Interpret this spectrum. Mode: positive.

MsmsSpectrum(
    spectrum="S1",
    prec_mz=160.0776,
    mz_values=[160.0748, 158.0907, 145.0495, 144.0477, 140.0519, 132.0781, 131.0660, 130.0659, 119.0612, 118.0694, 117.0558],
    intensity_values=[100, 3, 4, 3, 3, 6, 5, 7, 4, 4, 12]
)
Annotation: Tentative composition C10H10NO+. A better scan would help confirm this. It comes off at 2.0 min.

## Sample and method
Organism or sample type: Pseudomonas aeruginosa
Instrument: microTOF LC
Preparation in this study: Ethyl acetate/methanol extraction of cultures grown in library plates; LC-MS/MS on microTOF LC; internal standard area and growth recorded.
Strain: PA14
Genotype: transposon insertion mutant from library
Extract: ethyl acetate/methanol
Project: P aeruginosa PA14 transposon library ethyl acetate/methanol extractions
